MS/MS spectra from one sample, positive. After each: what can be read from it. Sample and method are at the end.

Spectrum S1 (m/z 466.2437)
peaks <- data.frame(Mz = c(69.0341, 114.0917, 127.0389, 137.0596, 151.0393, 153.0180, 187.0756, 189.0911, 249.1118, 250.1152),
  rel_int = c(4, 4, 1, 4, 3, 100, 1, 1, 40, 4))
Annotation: No confident formula. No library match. Retention time: 2.1 min.

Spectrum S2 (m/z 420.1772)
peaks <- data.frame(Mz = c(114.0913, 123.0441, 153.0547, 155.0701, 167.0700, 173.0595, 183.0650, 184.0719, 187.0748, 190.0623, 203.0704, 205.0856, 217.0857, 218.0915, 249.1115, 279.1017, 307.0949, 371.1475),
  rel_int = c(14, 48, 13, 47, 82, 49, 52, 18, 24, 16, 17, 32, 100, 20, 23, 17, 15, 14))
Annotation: By mass alone: 153.0547 C8H9O3+, 123.0441 C7H7O2+, 114.0913 C6H12NO+. No confident formula. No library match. Retention time: 2.1 min.

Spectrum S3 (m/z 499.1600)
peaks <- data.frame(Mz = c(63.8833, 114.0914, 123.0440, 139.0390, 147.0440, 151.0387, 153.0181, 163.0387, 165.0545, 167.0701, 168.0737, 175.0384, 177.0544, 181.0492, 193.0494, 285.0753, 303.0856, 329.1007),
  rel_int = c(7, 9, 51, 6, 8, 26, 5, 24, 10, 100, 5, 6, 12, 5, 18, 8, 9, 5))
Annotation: By mass alone: 139.0390 C7H7O3+, 123.0440 C7H7O2+, 114.0914 C6H12NO+. No confident formula. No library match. Retention time: 2.2 min.

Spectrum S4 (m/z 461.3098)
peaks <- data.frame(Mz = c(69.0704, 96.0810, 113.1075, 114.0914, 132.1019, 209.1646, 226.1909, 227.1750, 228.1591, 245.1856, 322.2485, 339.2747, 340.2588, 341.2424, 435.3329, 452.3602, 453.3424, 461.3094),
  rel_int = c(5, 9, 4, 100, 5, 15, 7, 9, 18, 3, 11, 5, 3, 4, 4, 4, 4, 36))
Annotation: By mass alone: 114.0914 C6H12NO+, 96.0810 C6H10N+. No confident formula. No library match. Retention time: 2.2 min.

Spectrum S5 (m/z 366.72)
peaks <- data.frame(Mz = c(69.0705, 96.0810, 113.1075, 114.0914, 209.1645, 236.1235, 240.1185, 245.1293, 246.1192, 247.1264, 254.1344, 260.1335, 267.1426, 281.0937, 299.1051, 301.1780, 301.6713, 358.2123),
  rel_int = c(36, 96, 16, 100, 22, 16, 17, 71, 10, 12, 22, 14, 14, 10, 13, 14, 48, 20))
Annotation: By mass alone: 114.0914 C6H12NO+, 113.1075 C6H13N2+, 96.0810 C6H10N+, 69.0705 C5H9+. No confident formula. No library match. Retention time: 2.3 min.

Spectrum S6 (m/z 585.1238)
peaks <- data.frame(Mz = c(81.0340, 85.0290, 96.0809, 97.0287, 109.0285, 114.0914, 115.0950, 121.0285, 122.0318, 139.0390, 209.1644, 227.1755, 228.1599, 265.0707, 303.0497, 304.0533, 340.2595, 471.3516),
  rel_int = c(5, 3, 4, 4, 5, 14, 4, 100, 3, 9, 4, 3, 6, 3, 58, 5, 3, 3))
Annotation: By mass alone: 139.0390 C7H7O3+, 114.0914 C6H12NO+, 109.0285 C6H5O2+, 81.0340 C5H5O+. No confident formula. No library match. Retention time: 2.3 min.

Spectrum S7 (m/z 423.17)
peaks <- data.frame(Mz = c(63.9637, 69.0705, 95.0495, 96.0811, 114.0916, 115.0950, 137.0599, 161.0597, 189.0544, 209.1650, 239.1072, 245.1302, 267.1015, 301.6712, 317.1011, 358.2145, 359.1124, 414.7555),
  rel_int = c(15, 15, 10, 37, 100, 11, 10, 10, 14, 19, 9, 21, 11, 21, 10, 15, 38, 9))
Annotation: By mass alone: 114.0916 C6H12NO+, 96.0811 C6H10N+, 95.0495 C6H7O+, 69.0705 C5H9+. No confident formula. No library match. Retention time: 2.4 min.

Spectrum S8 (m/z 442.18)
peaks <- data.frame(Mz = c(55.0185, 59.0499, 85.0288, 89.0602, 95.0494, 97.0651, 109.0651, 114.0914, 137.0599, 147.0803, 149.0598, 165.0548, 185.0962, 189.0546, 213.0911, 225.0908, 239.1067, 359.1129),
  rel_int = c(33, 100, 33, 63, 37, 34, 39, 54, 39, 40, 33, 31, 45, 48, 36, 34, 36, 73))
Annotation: Best ion formula, uncertain: C21H29O10+. What was isolated is the M+1 isotope of that ion. Confidence 0.61. Retention time: 2.4 min.

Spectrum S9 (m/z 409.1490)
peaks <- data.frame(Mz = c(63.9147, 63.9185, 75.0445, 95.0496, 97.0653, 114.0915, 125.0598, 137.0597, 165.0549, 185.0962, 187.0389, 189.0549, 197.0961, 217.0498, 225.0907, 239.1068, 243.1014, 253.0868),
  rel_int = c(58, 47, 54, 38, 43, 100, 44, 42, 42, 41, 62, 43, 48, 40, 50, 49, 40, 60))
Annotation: Reads as calcium adduct ion (CaC14H29N2O9+). Confidence 0.68. Retention time: 2.4 min.

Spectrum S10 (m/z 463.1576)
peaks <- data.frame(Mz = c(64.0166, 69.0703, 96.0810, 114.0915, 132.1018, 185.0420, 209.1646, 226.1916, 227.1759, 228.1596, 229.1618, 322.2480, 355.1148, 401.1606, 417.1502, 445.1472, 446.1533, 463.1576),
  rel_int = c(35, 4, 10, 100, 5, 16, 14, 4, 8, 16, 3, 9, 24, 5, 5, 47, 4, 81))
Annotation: By mass alone: 132.1018 C6H14NO2+, 114.0915 C6H12NO+, 96.0810 C6H10N+. No confident formula. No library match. Retention time: 2.5 min.

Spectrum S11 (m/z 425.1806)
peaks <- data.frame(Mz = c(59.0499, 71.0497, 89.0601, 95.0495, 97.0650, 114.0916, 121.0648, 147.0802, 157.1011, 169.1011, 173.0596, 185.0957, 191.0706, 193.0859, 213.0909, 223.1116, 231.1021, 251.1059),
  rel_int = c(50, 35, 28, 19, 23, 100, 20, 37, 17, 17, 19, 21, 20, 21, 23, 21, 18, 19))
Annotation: By mass alone: 169.1011 C13H13+, 157.1011 C12H13+, 121.0648 C8H9O+, 114.0916 C6H12NO+, 97.0650 C6H9O+, 95.0495 C6H7O+, 89.0601 C4H9O2+, 71.0497 C4H7O+. No confident formula. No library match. Retention time: 2.6 min.

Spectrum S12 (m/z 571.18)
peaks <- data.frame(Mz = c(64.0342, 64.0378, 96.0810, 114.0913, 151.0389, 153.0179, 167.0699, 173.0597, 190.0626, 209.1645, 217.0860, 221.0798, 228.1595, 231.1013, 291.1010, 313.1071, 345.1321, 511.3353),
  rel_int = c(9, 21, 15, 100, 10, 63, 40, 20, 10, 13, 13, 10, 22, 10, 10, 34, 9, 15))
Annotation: By mass alone: 114.0913 C6H12NO+, 96.0810 C6H10N+. No confident formula. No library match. Retention time: 2.6 min.

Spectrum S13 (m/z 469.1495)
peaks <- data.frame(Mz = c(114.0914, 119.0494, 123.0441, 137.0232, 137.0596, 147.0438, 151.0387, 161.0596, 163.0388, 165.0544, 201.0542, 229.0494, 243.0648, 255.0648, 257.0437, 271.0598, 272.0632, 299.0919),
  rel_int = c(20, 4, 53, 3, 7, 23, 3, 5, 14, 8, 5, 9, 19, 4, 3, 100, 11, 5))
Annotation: Reads as calcium adduct ion (CaC16H32N3O8Cl+). Confidence 0.51. Retention time: 2.7 min.

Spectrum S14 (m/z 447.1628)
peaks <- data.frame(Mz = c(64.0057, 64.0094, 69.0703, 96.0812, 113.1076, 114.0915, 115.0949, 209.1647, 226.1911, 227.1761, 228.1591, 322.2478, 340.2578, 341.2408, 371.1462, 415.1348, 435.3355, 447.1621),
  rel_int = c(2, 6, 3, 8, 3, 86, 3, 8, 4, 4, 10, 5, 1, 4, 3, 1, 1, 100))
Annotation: By mass alone: 114.0915 C6H12NO+, 96.0812 C6H10N+. No confident formula. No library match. Retention time: 2.8 min.

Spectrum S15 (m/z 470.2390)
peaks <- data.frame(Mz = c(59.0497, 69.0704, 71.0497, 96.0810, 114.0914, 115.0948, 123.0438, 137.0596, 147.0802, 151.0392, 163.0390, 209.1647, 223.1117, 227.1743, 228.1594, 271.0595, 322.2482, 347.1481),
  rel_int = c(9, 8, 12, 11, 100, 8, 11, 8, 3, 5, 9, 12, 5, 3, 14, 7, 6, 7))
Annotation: By mass alone: 114.0914 C6H12NO+, 96.0810 C6H10N+, 71.0497 C4H7O+, 69.0704 C5H9+, 59.0497 C3H7O+. No confident formula. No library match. Retention time: 2.8 min.

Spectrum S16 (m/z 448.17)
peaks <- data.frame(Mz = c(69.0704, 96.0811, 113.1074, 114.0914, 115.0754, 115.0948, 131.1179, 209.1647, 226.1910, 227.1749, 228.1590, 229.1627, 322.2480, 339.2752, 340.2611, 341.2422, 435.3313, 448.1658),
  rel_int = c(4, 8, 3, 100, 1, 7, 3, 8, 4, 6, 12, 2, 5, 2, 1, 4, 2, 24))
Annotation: By mass alone: 114.0914 C6H12NO+, 96.0811 C6H10N+. No confident formula. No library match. Retention time: 2.8 min.

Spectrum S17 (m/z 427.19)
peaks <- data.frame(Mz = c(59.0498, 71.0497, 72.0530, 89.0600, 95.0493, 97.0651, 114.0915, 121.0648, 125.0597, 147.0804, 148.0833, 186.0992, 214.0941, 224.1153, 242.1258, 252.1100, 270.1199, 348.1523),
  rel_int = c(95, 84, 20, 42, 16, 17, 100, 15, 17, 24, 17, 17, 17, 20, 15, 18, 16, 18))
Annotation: By mass alone: 125.0597 C7H9O2+, 121.0648 C8H9O+, 114.0915 C6H12NO+, 97.0651 C6H9O+, 95.0493 C6H7O+, 89.0600 C4H9O2+, 71.0497 C4H7O+, 59.0498 C3H7O+. No confident formula. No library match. Retention time: 2.8 min.

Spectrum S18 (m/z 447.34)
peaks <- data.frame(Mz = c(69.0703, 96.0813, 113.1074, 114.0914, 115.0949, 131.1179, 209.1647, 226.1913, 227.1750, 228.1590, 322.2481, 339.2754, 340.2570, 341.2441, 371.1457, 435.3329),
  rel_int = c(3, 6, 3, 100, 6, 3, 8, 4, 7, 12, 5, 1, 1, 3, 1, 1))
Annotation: By mass alone: 114.0914 C6H12NO+, 96.0813 C6H10N+. No confident formula. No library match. Retention time: 2.8 min.

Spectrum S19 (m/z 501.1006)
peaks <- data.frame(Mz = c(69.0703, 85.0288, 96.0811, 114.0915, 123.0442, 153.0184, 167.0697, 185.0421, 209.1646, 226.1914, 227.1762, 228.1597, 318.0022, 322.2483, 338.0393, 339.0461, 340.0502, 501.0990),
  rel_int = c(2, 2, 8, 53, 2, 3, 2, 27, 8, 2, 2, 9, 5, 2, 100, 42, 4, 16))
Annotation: By mass alone: 114.0915 C6H12NO+, 96.0811 C6H10N+. No confident formula. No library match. Retention time: 2.8 min.

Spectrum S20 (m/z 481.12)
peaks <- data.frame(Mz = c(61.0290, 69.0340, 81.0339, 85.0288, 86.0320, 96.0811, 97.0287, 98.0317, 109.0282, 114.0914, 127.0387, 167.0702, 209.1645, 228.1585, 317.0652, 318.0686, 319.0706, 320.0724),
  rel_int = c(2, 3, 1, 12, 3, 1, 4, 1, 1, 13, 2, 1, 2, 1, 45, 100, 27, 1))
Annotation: By mass alone: 114.0914 C6H12NO+, 85.0288 C4H5O2+. No confident formula. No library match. Retention time: 2.8 min.

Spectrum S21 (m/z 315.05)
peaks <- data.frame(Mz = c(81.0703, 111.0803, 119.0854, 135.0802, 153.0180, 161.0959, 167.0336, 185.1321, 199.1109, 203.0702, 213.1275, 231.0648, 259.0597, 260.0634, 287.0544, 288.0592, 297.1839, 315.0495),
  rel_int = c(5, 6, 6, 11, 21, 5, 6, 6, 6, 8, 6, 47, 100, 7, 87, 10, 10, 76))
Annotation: By mass alone: 111.0803 C7H11O+, 81.0703 C6H9+. No confident formula. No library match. Retention time: 2.8 min.

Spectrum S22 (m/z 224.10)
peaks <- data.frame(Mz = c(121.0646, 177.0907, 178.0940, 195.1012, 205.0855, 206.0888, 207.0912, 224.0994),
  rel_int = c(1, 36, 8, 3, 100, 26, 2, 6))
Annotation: C12H15O4+; most likely C12H14O4 as [M+H]+. No structure assigned. What was isolated is the M+1 isotope of that ion. Confidence 0.92. Retention time: 2.8 min.

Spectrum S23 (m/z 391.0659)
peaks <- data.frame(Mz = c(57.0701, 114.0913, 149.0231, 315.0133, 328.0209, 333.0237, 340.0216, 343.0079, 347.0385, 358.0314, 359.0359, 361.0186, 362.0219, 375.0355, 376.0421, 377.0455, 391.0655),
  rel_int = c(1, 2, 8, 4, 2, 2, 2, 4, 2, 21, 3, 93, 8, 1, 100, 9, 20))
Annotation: No confident formula. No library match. Retention time: 2.8 min.

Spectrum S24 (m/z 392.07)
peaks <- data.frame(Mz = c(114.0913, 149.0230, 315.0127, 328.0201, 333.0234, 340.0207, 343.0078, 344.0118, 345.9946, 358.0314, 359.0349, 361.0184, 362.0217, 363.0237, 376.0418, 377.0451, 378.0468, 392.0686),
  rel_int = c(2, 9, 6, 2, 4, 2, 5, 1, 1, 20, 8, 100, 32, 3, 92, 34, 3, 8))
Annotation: [M+H]+ of C18H14O10; a weak lead is COc1c(OC)c2oc(=O)c3c(OC)c(O)c(OC)c4oc(=O)c(c1O)c2c43 or something close to it. Likely class: Tannins. What was isolated is the M+1 isotope of that ion. Confidence 0.51. Retention time: 2.8 min.

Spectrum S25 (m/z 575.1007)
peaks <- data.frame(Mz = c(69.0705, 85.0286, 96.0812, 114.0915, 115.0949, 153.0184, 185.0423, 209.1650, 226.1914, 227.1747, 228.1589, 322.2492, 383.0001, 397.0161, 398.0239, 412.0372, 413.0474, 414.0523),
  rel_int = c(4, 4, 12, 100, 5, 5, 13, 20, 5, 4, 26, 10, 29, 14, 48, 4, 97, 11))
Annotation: By mass alone: 114.0915 C6H12NO+, 96.0812 C6H10N+. No confident formula. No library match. Retention time: 2.9 min.

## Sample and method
Sample origin: Euphorbiaceae
Acquired on: Q-Exactive Plus
Preparation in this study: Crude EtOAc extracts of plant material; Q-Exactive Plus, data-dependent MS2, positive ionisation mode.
Method: Q-Exactive Plus, ddMS2, positive mode
Setting: New Caledonia
Material: plant crude extract
Extract: ethyl acetate
Data set: New Caledonian Euphorbiaceae part1
